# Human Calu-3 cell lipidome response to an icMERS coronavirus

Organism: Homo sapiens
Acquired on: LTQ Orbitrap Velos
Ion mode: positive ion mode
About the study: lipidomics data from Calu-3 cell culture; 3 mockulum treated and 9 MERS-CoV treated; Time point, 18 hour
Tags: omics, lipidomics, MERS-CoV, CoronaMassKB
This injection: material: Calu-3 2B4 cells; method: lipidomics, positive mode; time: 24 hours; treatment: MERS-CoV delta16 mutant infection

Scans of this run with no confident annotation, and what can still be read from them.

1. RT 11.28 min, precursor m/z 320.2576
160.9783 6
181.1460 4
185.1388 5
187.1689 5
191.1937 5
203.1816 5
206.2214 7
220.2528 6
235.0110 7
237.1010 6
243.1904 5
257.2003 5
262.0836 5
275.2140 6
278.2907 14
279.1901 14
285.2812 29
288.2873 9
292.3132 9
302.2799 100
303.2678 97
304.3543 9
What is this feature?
Ion formula probably C20H34NO2+. A better scan would help confirm this.

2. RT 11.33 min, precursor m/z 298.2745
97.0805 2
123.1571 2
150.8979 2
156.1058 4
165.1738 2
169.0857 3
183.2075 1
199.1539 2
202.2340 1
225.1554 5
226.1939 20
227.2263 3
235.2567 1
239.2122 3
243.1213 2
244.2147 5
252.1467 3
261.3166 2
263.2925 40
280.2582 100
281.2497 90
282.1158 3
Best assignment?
The ion is C18H36NO2+. Much of the strong signal is not assigned to this ion.

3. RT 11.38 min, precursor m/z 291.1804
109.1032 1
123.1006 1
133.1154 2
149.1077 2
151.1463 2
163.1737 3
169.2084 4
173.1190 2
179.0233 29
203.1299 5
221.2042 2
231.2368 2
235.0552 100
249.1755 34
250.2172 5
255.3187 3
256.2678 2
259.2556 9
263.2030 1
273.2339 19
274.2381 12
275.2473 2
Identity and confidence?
Ion formula probably C14H27O6+. This ion alone may not settle the call. Much of the strong signal is not assigned to this ion.

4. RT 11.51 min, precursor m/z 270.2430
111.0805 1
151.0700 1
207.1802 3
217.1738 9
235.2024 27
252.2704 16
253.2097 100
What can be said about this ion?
The ion is C16H32NO2+. A better scan would help confirm this. Much of the strong signal is not assigned to this ion.

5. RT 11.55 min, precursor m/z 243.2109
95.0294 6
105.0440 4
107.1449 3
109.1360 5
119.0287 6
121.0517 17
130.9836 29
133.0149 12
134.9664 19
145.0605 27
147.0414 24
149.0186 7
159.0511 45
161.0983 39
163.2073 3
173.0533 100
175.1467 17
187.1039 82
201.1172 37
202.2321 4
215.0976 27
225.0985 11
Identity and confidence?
The ion is C18H27+. A better scan would help confirm this. Much of the strong signal is not assigned to this ion.

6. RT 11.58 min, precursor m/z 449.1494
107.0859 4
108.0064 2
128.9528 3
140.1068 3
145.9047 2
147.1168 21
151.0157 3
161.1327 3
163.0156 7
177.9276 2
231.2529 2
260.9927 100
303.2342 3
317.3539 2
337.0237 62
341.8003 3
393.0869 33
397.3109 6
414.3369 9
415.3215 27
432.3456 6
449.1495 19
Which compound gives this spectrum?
Mass differences fit C4H8 to 393.0869. Fragments with one fitting formula: 147.1168 C11H15+.

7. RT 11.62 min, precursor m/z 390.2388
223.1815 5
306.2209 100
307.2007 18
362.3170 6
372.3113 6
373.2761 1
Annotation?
Ion formula probably C21H32N3O4+. A better scan would help confirm this.

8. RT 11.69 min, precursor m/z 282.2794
95.0854 13 C7H11+
97.1011 13 C7H13+
109.1013 12 C8H13+
111.1169 10 C8H15+
114.0914 10 C6H12NO+
121.1013 13 C9H13+
123.1171 9 C9H15+
128.1073 9 C7H14NO+
135.1171 15 C10H15+
137.1328 6 C10H17+
139.1120 14 C9H15O+
142.1229 7 C8H16NO+
149.1328 13 C11H17+
153.1278 6 C10H17O+
163.1485 9
177.1644 6
219.2115 8 C16H27+ loss of C2H9NO
247.2062 9
247.2437 33
265.2173 23
265.2544 28
282.2799 100 C18H36NO+ (precursor)
Annotation?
The ion is C18H36NO+.

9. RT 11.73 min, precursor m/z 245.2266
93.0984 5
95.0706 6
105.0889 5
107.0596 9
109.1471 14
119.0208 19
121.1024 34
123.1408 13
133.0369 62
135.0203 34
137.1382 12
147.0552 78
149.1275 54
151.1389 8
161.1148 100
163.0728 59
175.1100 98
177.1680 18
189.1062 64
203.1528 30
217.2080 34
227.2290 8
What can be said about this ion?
The ion is C18H29+. A better scan would help confirm this. Much of the strong signal is not assigned to this ion.

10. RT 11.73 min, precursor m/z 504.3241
128.9536 8
136.0261 1
164.9212 3
184.8941 1
186.9116 3
206.8899 1
206.9772 2
319.1092 8 C17H20O4P+
375.1724 100 C21H28O4P+
411.3222 1
431.2349 69 C25H36O4P+ loss of C4H11N
487.2972 16 C29H44O4P+ loss of NH3
What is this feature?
Ion formula probably C29H47NO4P+.
Ranked candidates for C29H43O4P [M+NH4]+: 0.47 CC(C)(C)c1cc2c(c(C(C)(C)C)c1)OP(=O)(O)Oc1c(cc(C(C)(C)C)cc1C(C)(C)C)C2; 0.53 not listed

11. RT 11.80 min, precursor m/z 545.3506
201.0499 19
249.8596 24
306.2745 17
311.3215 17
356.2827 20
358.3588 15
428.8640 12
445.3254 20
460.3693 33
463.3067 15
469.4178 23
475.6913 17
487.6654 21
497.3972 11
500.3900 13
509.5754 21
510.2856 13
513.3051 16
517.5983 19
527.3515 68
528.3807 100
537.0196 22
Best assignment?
Ion formula probably C31H50N2O4P+. This ion alone may not settle the call. Much of the strong signal is not assigned to this ion.

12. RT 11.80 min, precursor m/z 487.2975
263.0470 2
319.1096 19 C17H20O4P+
375.1725 100 C21H28O4P+
431.2349 15 C25H36O4P+ loss of C4H8
Annotation?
Tentatively CC(C)(C)c1cc2c(c(C(C)(C)C)c1)OP(=O)(O)Oc1c(cc(C(C)(C)C)cc1C(C)(C)C)C2 (C29H43O4P, [M+H]+). Class: Organic phosphoric acids and derivatives.
Ranked candidates for C29H43O4P [M+H]+: 0.54 CC(C)(C)c1cc2c(c(C(C)(C)C)c1)OP(=O)(O)Oc1c(cc(C(C)(C)C)cc1C(C)(C)C)C2; 0.04 CC(C)(C)c1ccc2c(C(C)(C)C)c1Cc1c(C(C)(C)C)ccc(c1C(C)(C)C)OP(=O)(O)O2; 0.04 COP1(=O)Oc2c(cc(C(C)(C)C)cc2C(C)(C)C)-c2cc(C(C)(C)C)cc(C(C)(C)C)c2O1; 0.04 CC(C)(C)c1cc2c(c(C(C)(C)C)c1)Cc1c(cc(C(C)(C)C)cc1C(C)(C)C)OP(=O)(O)O2; 0.34 not listed

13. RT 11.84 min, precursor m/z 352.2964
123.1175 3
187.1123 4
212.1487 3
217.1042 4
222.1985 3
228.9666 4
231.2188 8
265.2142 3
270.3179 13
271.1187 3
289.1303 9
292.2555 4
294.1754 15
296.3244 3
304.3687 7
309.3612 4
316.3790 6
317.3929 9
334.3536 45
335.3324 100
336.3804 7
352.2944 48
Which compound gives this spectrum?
Ion formula probably C20H38N3O2+. A better scan would help confirm this. Much of the strong signal is not assigned to this ion.

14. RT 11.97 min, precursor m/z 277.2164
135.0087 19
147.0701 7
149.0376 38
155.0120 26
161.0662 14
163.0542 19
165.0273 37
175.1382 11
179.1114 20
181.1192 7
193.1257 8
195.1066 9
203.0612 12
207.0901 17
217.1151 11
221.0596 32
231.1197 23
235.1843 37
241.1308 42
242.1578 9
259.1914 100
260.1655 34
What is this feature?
The ion is C18H29O2+. A better scan would help confirm this. Much of the strong signal is not assigned to this ion.

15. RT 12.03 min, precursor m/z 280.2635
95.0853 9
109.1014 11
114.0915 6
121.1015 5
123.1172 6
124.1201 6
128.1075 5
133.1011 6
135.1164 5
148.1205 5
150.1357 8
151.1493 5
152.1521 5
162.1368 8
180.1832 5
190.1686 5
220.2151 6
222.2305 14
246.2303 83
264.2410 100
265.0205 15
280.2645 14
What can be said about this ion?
The ion is C18H34NO+. A better scan would help confirm this. Much of the strong signal is not assigned to this ion.

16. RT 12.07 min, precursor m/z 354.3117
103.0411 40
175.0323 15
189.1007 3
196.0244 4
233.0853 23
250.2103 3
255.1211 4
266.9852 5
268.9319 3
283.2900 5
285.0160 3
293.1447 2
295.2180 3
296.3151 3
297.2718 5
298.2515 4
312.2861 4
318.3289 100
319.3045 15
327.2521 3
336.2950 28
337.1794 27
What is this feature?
Reads as siloxane background ion. A better scan would help confirm this.

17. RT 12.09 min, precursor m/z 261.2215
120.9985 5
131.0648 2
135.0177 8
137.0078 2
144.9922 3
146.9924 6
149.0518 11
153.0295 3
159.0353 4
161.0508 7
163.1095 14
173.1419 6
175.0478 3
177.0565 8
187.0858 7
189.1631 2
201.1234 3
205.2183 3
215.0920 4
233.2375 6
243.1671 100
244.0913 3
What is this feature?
The ion is C18H29O+. A better scan would help confirm this. Much of the strong signal is not assigned to this ion.

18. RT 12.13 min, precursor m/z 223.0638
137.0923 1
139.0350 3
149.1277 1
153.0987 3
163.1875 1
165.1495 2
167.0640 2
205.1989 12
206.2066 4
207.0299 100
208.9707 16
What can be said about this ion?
Reads as siloxane background ion. A better scan would help confirm this.

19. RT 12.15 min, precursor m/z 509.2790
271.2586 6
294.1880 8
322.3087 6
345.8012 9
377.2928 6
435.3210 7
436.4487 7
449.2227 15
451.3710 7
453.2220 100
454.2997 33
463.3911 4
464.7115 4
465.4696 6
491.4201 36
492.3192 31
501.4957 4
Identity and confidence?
Ion formula probably C29H43NaO4P+. This ion alone may not settle the call.

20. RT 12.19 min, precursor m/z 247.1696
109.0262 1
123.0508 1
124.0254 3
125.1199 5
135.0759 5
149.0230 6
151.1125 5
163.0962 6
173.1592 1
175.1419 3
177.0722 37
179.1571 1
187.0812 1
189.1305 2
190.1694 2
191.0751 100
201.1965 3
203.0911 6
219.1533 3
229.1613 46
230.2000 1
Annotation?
The ion is C16H23O2+. A better scan would help confirm this. Much of the strong signal is not assigned to this ion.

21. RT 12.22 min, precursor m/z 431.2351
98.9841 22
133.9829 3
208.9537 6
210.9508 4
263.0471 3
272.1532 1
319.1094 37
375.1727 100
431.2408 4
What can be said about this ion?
Mass differences fit C4H8 to 375.1727. Ranked ion formulas (unconfirmed): C25H36O4P+ (79% of fragment height). Top candidate: [M+H]+ of C25H35O4P. Assuming C25H36O4P+: assigned ions: 375.1727 C21H28O4P+, 319.1094 C17H20O4P+, 98.9841 H4O4P+.

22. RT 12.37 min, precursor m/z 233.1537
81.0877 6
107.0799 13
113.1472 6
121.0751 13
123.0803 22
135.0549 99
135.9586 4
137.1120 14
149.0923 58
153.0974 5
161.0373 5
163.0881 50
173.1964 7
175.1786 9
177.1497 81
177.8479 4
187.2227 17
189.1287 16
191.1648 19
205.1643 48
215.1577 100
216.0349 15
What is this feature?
Ion formula probably C15H21O2+. Much of the strong signal is not assigned to this ion.
